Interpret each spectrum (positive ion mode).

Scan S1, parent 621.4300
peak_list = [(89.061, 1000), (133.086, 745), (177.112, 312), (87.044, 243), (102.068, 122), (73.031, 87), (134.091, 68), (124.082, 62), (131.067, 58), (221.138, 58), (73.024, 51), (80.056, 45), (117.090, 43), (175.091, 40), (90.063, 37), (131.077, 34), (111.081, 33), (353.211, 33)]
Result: Fragments with one fitting formula: 89.061 C4H9O2+, 87.044 C4H7O2+. Often a marker: 89.061 (polyethylene glycol unit); isomers are possible. No formula scored well. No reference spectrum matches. RT 3.8 min.

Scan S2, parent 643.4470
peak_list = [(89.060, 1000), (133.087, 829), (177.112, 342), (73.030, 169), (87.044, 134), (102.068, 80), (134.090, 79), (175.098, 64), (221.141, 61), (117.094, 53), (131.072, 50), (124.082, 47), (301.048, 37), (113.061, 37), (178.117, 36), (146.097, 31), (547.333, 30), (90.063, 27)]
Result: Fragments with one fitting formula: 89.060 C4H9O2+, 87.044 C4H7O2+. Often a marker: 89.060 (polyethylene glycol unit); isomers are possible. No formula scored well. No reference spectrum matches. RT 3.8 min.

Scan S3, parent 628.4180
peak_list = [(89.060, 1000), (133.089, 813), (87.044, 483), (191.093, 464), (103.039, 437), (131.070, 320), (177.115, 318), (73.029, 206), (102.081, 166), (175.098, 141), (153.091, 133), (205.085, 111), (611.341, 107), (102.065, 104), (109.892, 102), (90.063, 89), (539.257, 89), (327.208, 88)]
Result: Fragments with one fitting formula: 131.070 C6H11O3+, 103.039 C4H7O3+, 89.060 C4H9O2+, 87.044 C4H7O2+, 73.029 C3H5O2+. Often a marker: 89.060 (polyethylene glycol unit); isomers are possible. No formula scored well. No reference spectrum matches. RT 3.8 min.

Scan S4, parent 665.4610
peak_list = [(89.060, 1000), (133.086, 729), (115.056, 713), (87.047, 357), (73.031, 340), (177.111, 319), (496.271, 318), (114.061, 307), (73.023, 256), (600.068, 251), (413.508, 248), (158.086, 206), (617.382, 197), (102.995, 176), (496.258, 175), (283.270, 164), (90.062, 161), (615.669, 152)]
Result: Fragments with one fitting formula: 133.086 C6H13O3+, 89.060 C4H9O2+. Often a marker: 133.086 (polyethylene glycol unit), 89.060 (polyethylene glycol unit); isomers are possible. No formula scored well. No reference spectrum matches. RT 3.8 min.

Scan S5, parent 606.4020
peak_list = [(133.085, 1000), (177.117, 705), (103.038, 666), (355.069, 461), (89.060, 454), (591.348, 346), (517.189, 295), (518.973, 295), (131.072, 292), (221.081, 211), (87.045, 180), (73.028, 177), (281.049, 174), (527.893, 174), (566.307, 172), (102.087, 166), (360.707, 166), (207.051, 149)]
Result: Fragments with one fitting formula: 89.060 C4H9O2+, 87.045 C4H7O2+, 73.028 C3H5O2+. Often a marker: 89.060 (polyethylene glycol unit); isomers are possible. No formula scored well. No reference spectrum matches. RT 3.8 min.

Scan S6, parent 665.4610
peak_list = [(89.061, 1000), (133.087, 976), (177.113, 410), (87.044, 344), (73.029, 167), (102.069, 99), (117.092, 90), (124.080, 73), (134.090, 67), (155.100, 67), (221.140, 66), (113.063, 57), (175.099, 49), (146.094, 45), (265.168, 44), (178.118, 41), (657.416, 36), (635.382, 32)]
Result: Fragments with one fitting formula: 117.092 C6H13O2+, 89.061 C4H9O2+, 87.044 C4H7O2+, 73.029 C3H5O2+. Often a marker: 89.061 (polyethylene glycol unit); isomers are possible. No formula scored well. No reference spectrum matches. RT 3.8 min.

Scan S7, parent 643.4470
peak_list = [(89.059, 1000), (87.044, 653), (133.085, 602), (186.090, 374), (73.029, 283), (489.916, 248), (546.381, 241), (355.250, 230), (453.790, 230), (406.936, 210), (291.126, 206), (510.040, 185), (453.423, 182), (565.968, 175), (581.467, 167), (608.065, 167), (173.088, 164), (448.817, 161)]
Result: Fragments with one fitting formula: 87.044 C4H7O2+, 73.029 C3H5O2+. No formula scored well. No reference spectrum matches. RT 3.9 min.

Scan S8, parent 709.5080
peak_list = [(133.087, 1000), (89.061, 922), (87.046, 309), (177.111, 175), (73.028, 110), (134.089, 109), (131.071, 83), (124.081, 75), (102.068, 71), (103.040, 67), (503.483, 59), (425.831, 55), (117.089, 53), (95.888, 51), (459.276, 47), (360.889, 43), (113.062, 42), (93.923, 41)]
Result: Fragments with one fitting formula: 133.087 C6H13O3+, 131.071 C6H11O3+, 103.040 C4H7O3+, 89.061 C4H9O2+. Often a marker: 133.087 (polyethylene glycol unit), 89.061 (polyethylene glycol unit); isomers are possible. No formula scored well. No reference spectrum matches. RT 3.9 min.

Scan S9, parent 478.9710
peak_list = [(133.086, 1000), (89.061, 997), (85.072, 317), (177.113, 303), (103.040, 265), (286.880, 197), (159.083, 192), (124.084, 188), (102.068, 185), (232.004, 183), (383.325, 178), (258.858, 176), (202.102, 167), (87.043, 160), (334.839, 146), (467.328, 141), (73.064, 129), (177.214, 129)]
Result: Fragments with one fitting formula: 103.040 C4H7O3+, 89.061 C4H9O2+. Often a marker: 89.061 (polyethylene glycol unit); isomers are possible. No formula scored well. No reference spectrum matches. RT 3.9 min.

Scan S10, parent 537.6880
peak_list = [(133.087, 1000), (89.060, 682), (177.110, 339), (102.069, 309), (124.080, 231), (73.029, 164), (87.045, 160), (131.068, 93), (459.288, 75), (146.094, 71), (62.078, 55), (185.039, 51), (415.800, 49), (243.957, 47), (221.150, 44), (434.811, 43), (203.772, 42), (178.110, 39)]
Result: Fragments with one fitting formula: 133.087 C6H13O3+, 89.060 C4H9O2+, 73.029 C3H5O2+. Often a marker: 133.087 (polyethylene glycol unit), 89.060 (polyethylene glycol unit); isomers are possible. No formula scored well. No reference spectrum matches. RT 4.0 min.

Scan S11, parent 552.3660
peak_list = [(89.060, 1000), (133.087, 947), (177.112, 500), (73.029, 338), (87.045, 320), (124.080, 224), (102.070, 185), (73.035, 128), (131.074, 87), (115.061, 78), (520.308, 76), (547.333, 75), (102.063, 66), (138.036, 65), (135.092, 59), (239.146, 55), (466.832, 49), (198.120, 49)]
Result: Fragments with one fitting formula: 135.092 C8H11N2+, 133.087 C6H13O3+, 89.060 C4H9O2+, 87.045 C4H7O2+, 73.029 C3H5O2+. Often a marker: 133.087 (polyethylene glycol unit), 89.060 (polyethylene glycol unit); isomers are possible. No formula scored well. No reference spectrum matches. RT 4.0 min.

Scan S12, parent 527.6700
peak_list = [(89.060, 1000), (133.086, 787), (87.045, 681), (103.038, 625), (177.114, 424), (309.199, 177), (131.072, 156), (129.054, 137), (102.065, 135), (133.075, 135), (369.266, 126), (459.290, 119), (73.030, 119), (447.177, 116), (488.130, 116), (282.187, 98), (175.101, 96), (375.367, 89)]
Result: Fragments with one fitting formula: 133.086 C6H13O3+, 89.060 C4H9O2+, 87.045 C4H7O2+. Often a marker: 133.086 (polyethylene glycol unit), 89.060 (polyethylene glycol unit); isomers are possible. No formula scored well. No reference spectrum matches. RT 4.0 min.

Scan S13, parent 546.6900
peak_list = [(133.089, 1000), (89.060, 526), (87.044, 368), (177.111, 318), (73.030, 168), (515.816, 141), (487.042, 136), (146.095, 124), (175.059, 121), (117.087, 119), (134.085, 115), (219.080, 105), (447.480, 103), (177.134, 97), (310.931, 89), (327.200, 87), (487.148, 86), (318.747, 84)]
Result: Fragments with one fitting formula: 89.060 C4H9O2+, 87.044 C4H7O2+. Often a marker: 89.060 (polyethylene glycol unit); isomers are possible. No formula scored well. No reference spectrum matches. RT 4.0 min.

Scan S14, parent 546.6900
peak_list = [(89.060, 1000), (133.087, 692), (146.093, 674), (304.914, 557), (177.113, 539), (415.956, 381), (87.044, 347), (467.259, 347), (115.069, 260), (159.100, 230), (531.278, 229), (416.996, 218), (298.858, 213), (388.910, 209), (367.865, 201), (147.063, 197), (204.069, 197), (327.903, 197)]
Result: Fragments with one fitting formula: 146.093 C5H12N3O2+, 133.087 C6H13O3+, 89.060 C4H9O2+, 87.044 C4H7O2+. Often a marker: 133.087 (polyethylene glycol unit), 89.060 (polyethylene glycol unit); isomers are possible. No formula scored well. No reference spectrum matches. RT 4.0 min.

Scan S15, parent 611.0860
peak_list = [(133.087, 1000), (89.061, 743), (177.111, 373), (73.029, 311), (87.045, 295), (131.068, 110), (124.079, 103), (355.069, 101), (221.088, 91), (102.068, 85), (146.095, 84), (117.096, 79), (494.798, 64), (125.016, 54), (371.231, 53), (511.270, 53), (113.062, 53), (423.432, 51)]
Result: Fragments with one fitting formula: 87.045 C4H7O2+, 73.029 C3H5O2+. No formula scored well. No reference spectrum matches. RT 4.0 min.

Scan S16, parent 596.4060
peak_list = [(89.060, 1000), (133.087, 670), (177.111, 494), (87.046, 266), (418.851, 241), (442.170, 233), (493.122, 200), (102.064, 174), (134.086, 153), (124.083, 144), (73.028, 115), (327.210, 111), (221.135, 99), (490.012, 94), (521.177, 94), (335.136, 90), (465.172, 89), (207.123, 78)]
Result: Fragments with one fitting formula: 89.060 C4H9O2+. Often a marker: 89.060 (polyethylene glycol unit); isomers are possible. No formula scored well. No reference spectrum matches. RT 4.0 min.

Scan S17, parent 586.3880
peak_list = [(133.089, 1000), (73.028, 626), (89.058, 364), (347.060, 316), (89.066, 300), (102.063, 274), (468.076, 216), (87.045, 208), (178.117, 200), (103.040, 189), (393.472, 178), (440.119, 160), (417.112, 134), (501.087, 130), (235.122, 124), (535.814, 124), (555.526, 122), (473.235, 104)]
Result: Fragments with one fitting formula: 87.045 C4H7O2+, 73.028 C3H5O2+. No formula scored well. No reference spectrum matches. RT 4.0 min.

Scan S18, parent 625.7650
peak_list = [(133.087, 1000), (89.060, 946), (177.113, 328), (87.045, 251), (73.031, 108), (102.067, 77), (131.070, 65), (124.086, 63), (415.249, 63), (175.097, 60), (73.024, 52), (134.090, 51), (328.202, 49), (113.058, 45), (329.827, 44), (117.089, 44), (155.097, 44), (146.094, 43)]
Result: Fragments with one fitting formula: 133.087 C6H13O3+, 102.067 C3H8N3O+, 89.060 C4H9O2+, 87.045 C4H7O2+. Often a marker: 133.087 (polyethylene glycol unit), 89.060 (polyethylene glycol unit); isomers are possible. No formula scored well. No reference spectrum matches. RT 4.0 min.

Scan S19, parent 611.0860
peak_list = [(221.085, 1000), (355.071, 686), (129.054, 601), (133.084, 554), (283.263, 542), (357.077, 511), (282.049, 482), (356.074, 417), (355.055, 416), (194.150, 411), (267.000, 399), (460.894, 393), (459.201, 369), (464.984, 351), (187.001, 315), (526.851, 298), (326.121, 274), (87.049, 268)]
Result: No formula scored well. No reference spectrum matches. RT 4.1 min.

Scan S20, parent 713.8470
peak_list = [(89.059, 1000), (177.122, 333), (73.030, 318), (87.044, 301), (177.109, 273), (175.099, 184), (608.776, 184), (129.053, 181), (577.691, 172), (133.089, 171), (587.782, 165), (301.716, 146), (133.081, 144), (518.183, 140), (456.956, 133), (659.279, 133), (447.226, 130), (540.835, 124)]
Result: Fragments with one fitting formula: 89.059 C4H9O2+, 87.044 C4H7O2+. Often a marker: 89.059 (polyethylene glycol unit); isomers are possible. No formula scored well. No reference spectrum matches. RT 4.1 min.

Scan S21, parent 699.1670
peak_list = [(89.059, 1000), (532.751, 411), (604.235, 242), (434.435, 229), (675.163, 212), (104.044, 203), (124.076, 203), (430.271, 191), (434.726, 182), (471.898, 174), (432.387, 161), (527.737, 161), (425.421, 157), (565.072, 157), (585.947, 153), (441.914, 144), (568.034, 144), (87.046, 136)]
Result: Fragments with one fitting formula: 124.076 C7H10NO+. No formula scored well. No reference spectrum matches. RT 4.2 min.

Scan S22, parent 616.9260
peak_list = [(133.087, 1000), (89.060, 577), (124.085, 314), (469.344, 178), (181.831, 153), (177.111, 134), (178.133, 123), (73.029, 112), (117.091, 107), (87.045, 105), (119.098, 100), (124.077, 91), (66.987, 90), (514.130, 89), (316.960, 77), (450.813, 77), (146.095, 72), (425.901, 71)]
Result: Fragments with one fitting formula: 133.087 C6H13O3+, 117.091 C6H13O2+, 89.060 C4H9O2+, 73.029 C3H5O2+. Often a marker: 133.087 (polyethylene glycol unit), 89.060 (polyethylene glycol unit); isomers are possible. No formula scored well. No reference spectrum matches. RT 4.2 min.

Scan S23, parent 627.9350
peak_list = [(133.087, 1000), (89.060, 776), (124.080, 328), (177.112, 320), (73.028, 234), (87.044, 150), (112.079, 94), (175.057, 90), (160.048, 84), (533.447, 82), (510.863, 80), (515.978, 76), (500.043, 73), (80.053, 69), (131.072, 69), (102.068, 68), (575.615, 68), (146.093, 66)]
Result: Fragments with one fitting formula: 146.093 C5H12N3O2+, 133.087 C6H13O3+, 89.060 C4H9O2+, 87.044 C4H7O2+, 73.028 C3H5O2+. Often a marker: 133.087 (polyethylene glycol unit), 89.060 (polyethylene glycol unit); isomers are possible. No formula scored well. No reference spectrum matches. RT 4.2 min.

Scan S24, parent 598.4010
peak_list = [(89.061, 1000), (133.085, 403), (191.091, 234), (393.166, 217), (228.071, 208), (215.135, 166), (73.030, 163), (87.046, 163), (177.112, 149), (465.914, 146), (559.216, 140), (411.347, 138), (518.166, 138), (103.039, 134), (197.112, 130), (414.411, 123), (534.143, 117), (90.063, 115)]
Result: Fragments with one fitting formula: 103.039 C4H7O3+. No formula scored well. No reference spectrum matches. RT 4.2 min.

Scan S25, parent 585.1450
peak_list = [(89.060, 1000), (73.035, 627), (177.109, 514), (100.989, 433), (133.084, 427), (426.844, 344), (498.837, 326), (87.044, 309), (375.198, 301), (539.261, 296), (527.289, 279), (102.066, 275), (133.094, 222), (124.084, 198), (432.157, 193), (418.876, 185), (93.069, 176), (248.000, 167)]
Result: Fragments with one fitting formula: 102.066 C3H8N3O+, 89.060 C4H9O2+, 87.044 C4H7O2+. Often a marker: 89.060 (polyethylene glycol unit); isomers are possible. No formula scored well. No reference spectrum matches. RT 4.3 min.

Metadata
Study organism: Lecanicillium psalliotae
Mass spectrometer: Xevo TQ MS
Study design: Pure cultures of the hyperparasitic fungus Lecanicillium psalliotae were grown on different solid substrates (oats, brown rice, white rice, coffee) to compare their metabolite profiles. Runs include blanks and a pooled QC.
Strain: H35
Data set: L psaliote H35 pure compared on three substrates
